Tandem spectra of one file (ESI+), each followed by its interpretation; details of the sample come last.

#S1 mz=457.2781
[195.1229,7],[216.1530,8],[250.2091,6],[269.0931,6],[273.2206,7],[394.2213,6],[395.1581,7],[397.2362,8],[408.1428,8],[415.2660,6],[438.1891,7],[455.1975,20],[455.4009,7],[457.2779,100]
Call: Losses from the precursor: C2H2O to 415.2660. Tentative composition C22H42NaO8+. This ion alone may not settle the call. It comes off at 4.5 min.

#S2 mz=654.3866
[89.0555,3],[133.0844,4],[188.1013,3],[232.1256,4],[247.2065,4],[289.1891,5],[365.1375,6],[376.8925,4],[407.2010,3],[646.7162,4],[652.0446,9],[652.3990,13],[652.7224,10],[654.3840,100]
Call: Formula: undetermined. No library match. It comes off at 4.5 min.

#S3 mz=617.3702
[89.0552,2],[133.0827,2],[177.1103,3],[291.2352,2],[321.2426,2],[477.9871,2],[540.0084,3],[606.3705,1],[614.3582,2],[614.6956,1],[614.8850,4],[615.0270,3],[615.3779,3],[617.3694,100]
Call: Tentative composition C28H57O14+. A better scan would help confirm this. It comes off at 4.7 min.

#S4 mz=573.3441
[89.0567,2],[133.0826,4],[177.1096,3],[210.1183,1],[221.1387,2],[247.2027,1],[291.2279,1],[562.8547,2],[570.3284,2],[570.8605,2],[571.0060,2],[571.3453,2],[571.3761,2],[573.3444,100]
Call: Formula: undetermined. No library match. It comes off at 4.7 min.

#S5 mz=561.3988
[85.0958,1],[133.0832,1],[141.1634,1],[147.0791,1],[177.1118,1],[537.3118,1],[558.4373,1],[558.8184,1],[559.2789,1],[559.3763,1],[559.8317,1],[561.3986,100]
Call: Tentative composition C28H58NaO9+. It comes off at 4.7 min.

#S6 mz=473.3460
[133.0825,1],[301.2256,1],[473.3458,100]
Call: Tentative composition C26H49O7+. A better scan would help confirm this. It comes off at 4.7 min.

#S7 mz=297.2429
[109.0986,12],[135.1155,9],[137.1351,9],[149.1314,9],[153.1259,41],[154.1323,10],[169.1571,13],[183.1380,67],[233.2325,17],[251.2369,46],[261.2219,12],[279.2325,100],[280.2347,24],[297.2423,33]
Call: Losses from the precursor: H2O to 279.2325, 2 H2O to 261.2219, CH2O2 to 251.2369. Likely formula C18H32O3 ([M+H]+, ion C18H33O3+). Estimated probability 0.83. It comes off at 4.7 min.

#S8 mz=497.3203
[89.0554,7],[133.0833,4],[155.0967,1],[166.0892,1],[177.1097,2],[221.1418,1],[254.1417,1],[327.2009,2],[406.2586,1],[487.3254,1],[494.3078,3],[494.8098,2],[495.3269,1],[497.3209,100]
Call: Losses from the precursor: C3H9NO2 to 406.2586. Formula: undetermined. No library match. It comes off at 4.8 min.

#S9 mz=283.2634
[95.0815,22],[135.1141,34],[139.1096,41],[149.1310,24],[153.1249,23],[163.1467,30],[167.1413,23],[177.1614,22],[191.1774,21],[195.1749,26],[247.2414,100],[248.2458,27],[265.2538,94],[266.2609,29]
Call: Losses from the precursor: H2O to 265.2538, 2 H2O to 247.2414. Likely formula C18H34O2 ([M+H]+, ion C18H35O2+). Class: Fatty Acyls. Estimated probability 0.76. It comes off at 4.8 min.

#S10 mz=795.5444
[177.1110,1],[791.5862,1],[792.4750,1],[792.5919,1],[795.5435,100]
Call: Tentative composition C39H80NaO14+. This ion alone may not settle the call. It comes off at 4.8 min.

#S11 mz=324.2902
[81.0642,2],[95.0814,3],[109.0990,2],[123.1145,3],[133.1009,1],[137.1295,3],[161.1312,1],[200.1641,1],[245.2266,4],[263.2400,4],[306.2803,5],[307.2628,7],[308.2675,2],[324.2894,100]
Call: Losses from the precursor: NH3 to 307.2628, H2O to 306.2803. Likely formula C20H37NO2 ([M+H]+, ion C20H38NO2+). Estimated probability 0.89. It comes off at 4.8 min.

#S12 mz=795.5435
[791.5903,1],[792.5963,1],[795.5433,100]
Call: Tentative composition C39H80NaO14+. This ion alone may not settle the call. It comes off at 4.8 min.

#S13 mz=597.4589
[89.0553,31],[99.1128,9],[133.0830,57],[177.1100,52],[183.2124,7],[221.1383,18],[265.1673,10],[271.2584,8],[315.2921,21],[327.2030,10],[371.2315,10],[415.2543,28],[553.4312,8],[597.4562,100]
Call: Likely formula C31H64O10 ([M+H]+, ion C31H65O10+). It comes off at 4.9 min.

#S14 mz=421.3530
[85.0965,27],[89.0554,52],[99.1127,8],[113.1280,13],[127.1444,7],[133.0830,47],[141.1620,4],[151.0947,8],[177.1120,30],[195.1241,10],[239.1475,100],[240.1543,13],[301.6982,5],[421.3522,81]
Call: The ion is C23H49O6+. A better scan would help confirm this. It comes off at 4.9 min.

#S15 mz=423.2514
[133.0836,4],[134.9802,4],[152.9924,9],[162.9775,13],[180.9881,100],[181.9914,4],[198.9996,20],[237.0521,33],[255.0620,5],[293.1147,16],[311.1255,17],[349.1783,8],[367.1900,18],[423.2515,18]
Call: Losses from the precursor: C4H8 to 367.1900. Likely dibutyl 2-dibutoxyphosphorylbutanedioate, CCCCOC(=O)CC(C(=O)OCCCC)P(=O)(OCCCC)OCCCC (C20H39O7P, [M+H]+). Estimated probability 0.76. It comes off at 4.9 min.
Structure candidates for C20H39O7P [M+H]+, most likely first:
0.76 dibutyl 2-dibutoxyphosphorylbutanedioate, CCCCOC(=O)CC(C(=O)OCCCC)P(=O)(OCCCC)OCCCC
0.24 something else

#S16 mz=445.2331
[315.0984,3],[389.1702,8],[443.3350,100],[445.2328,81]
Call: Tentative composition C20H39NaO7P+. It comes off at 5.0 min.

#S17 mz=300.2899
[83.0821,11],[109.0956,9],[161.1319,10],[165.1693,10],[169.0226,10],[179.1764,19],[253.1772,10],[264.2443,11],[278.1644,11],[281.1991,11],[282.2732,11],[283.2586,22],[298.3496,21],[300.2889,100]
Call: Tentative composition C18H38NO2+. It comes off at 5.0 min.

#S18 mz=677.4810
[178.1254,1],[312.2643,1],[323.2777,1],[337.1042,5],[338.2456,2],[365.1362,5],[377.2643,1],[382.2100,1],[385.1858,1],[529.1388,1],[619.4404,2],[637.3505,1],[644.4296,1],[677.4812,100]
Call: The ion is C34H70NaO11+. This ion alone may not settle the call. It comes off at 5.0 min.

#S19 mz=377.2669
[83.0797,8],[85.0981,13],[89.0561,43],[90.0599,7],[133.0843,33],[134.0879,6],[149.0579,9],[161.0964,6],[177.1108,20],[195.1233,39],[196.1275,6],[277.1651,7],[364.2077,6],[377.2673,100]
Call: Tentative composition C23H37O4+. The call may need more than this one scan. It comes off at 5.0 min.

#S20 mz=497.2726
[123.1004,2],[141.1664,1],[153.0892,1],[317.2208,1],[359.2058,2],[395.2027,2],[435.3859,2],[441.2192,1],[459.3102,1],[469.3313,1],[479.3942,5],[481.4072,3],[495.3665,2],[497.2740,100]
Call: The ion is C24H42NaO9+. This ion alone may not settle the call. It comes off at 5.0 min.

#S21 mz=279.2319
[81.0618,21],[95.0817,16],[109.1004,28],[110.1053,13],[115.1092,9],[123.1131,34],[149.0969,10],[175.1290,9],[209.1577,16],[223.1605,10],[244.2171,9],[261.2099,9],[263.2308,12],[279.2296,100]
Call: The ion is C18H31O2+. A better scan would help confirm this. It comes off at 5.1 min.

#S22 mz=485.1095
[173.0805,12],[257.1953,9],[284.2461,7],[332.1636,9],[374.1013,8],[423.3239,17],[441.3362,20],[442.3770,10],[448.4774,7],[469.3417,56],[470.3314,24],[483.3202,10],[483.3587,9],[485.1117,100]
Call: Tentative composition C23H21F3N2NaO3S+. This ion alone may not settle the call. It comes off at 5.1 min.

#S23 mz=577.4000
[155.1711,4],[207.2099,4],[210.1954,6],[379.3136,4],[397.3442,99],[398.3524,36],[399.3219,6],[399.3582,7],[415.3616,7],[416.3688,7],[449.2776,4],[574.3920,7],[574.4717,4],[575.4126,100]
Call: Tentative composition C34H54N2NaO4+. This ion alone may not settle the call. Estimated probability 0.80. It comes off at 5.1 min.

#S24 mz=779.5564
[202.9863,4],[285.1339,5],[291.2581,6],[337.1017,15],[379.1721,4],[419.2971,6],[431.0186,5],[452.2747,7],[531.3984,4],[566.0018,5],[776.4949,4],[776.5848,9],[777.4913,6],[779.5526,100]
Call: Tentative composition C39H80NaO13+. This ion alone may not settle the call. It comes off at 5.1 min.

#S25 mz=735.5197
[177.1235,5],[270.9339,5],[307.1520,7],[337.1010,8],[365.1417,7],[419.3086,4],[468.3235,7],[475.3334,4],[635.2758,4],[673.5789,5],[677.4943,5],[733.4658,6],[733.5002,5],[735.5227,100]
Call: Tentative composition C37H76NaO12+. This ion alone may not settle the call. It comes off at 5.1 min.

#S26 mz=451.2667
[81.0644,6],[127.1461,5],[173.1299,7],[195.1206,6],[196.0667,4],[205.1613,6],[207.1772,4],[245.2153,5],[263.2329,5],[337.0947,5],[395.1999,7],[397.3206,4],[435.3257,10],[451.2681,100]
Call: Losses from the precursor: C4H8 to 395.1999. Tentative composition C23H40NaO7+. This ion alone may not settle the call. It comes off at 5.1 min.

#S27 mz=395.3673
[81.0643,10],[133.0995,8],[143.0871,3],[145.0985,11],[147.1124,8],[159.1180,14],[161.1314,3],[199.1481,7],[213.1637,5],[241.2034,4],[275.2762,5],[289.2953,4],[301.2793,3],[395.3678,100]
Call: Tentative composition C29H47+. It comes off at 5.2 min.

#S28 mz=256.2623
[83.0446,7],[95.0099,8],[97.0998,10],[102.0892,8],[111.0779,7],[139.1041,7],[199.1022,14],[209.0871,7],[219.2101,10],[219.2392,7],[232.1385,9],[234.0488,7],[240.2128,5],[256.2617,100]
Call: Tentative composition C16H34NO+. A better scan would help confirm this. It comes off at 5.2 min.

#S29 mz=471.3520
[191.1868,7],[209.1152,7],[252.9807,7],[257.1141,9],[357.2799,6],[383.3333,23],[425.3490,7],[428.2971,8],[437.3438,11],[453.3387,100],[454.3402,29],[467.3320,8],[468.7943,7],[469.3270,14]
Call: Losses from the precursor: H2O to 453.3387. Tentative formulas, best first: C24H47N4O5+, score 0.26. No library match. It comes off at 5.2 min.

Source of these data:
Sample origin: Homo sapiens
Acquired on: maXis
Material: feces
Clinical group: healthy
Dataset: DrugMetabolism
Tags: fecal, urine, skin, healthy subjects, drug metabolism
